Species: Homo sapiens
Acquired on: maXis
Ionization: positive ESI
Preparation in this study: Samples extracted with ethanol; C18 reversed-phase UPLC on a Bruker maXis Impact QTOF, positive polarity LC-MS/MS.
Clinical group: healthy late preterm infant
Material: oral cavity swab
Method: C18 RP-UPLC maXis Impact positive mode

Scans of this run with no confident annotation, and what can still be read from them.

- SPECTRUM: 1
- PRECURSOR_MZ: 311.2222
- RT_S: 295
149.060 | 100 "C9H9O2+";
105.033 | 43 "C7H5O+";
293.213 | 20 "C18H29O3+ (H2O lost)";
95.086 | 15 "C7H11+";
107.085 | 13 "C8H11+";
149.096 | 11 "C10H13O+";
81.071 | 10 "C6H9+";
193.124 | 10 "C12H17O2+";
215.023 | 10;
181.124 | 9 "C11H17O2+"
C18H31O4+; most likely C18H30O4 as [M+H]+. No structure assigned.

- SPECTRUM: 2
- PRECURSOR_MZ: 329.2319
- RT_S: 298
149.060 | 100 "C9H9O2+";
105.034 | 30 "C7H5O+";
211.133 | 19 "C12H19O3+";
193.123 | 18;
293.214 | 15 "C18H29O3+ (2 H2O lost)";
147.118 | 10 "C11H15+";
125.098 | 10 "C8H13O+";
175.112 | 9 "C12H15O+";
107.085 | 8 "C8H11+";
95.050 | 8 "C6H7O+"
C18H33O5+; most likely C18H32O5 as [M+H]+. No structure assigned.

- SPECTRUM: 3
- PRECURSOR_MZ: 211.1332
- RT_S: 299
105.034 | 100 "C7H5O+";
149.061 | 39 "C9H9O2+ (C3H10O lost)";
95.049 | 16 "C6H7O+";
106.038 | 6;
77.041 | 6 "C6H5+";
91.055 | 5 "C7H7+";
150.066 | 5;
81.034 | 4 "C5H5O+";
82.990 | 3;
93.071 | 3
C12H19O3+; most likely C12H18O3 as [M+H]+. No structure assigned.

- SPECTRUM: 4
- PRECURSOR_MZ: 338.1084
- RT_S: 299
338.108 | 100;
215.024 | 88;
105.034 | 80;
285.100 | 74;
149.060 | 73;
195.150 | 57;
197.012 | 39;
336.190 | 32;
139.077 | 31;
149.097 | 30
Ion formula probably C18H18NaO5+. What was isolated is the M+1 isotope of that ion.

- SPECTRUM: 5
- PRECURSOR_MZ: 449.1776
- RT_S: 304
449.178 | 100 "precursor";
333.096 | 23 "C15H18NaO7+";
334.098 | 6;
133.066 | 6 "C9H9O+";
447.236 | 5;
447.273 | 5;
139.111 | 3;
227.129 | 3;
105.034 | 2;
149.058 | 2 "C7H10NaO2+"
Ion formula probably C21H30NaO9+. This scan alone may not settle the call.

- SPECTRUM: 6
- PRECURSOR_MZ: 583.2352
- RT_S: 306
583.235 | 100 "precursor";
523.214 | 75 "C24H36NaO11+ (C2H4O2 lost)";
463.192 | 43 "C22H32NaO9+";
201.128 | 28;
143.086 | 26 "C11H11+";
403.171 | 23 "C20H28NaO7+";
524.219 | 21;
581.362 | 16;
464.194 | 13;
343.151 | 12 "C18H24NaO5+"
Ion formula probably C26H40NaO13+.

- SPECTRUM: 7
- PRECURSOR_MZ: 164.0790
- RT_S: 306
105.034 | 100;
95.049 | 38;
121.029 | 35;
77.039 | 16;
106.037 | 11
Ion formula C10H11O2+; adduct and structure open. What was isolated is the M+1 isotope of that ion.

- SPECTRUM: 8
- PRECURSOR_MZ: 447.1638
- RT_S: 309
149.060 | 100 "C9H9O2+";
149.023 | 29 "C8H5O3+";
229.069 | 29 "C17H9O+";
105.033 | 26 "C7H5O+";
163.075 | 18 "C10H11O2+";
327.143 | 17 "C16H23O7+";
150.063 | 11;
445.250 | 9;
215.022 | 8 "C8H7O7+";
247.119 | 7 "C11H19O6+"
Ion formula probably C23H27O9+. Likely class: Benzene and substituted derivatives.
Possible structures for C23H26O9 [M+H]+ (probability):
  O=C(OCCOCCOCCOCCOC(=O)c1ccccc1C(=O)O)c1ccccc1 (in silico) (13%)
  O=C(OCCOCCOC(=O)c1ccccc1C(=O)OCCOCCO)c1ccccc1 (in silico) (6%)
  other (81%)

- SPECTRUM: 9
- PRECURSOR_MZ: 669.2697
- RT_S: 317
669.269 | 100;
609.249 | 54 "C28H42NaO13+ (C2H4O2 lost)";
549.229 | 26 "C26H38NaO11+";
227.142 | 23;
610.252 | 18;
489.207 | 17 "C24H34NaO9+";
169.101 | 9;
550.234 | 8;
429.190 | 8 "C22H30NaO7+";
287.163 | 7
Ion formula probably C30H46NaO15+. This scan alone may not settle the call.

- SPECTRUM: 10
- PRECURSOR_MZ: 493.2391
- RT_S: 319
493.238 | 100 "precursor";
491.288 | 18;
215.021 | 15 "C8H7O7+";
285.065 | 11 "C12H13O8+";
267.053 | 8 "C12H11O7+";
249.109 | 7 "C12H18NaO4+";
303.027 | 6;
490.314 | 6;
107.086 | 6;
93.070 | 5
C24H38NaO9+; most likely C24H38O9 as [M+Na]+. No structure assigned. This scan alone may not settle the call.

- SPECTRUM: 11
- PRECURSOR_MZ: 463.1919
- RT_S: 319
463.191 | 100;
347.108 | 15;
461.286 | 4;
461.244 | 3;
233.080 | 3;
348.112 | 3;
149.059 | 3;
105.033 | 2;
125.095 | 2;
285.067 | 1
Ion formula C22H32NaO9+; adduct and structure open. This scan alone may not settle the call.

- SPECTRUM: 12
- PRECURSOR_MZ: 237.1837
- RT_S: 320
105.033 | 100 "C7H5O+";
163.075 | 27;
133.101 | 12 "C10H13+";
151.112 | 11 "C10H15O+ (C5H10O lost)";
81.070 | 11 "C6H9+";
109.066 | 10 "C7H9O+";
95.049 | 7 "C6H7O+";
127.114 | 7 "C8H15O+";
107.087 | 6 "C8H11+";
119.086 | 4 "C9H11+"
C15H25O2+; most likely C15H24O2 as [M+H]+. No structure assigned. This scan alone may not settle the call.

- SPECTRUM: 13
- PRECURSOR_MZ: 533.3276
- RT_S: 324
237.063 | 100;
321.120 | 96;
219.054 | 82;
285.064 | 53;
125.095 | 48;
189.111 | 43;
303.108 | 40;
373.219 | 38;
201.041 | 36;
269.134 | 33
No confident match or formula.

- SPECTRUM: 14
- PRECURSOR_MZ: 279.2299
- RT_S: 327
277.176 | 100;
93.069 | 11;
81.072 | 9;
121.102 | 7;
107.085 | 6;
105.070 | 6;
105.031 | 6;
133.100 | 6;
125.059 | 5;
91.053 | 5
Ion formula probably C18H31O2+. This scan alone may not settle the call. Some main peaks are unassigned, so the spectrum may be mixed.

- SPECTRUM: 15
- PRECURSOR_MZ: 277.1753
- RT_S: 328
277.176 | 100;
125.058 | 21 "C5H10NaO2+";
93.070 | 20 "C7H9+";
149.132 | 17;
145.101 | 15;
95.086 | 13 "C7H11+";
135.117 | 13;
107.085 | 11;
121.101 | 9;
275.276 | 8
Tentatively 6-Acetoxydihydrotheaspirane, CC(=O)OC1(C)CCCC(C)(C)C12CCC(C)O2 (C15H26O3, [M+Na]+). This scan alone may not settle the call.
Possible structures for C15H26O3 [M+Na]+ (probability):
  6-Acetoxydihydrotheaspirane, CC(=O)OC1(C)CCCC(C)(C)C12CCC(C)O2 (53%)
  other (47%)
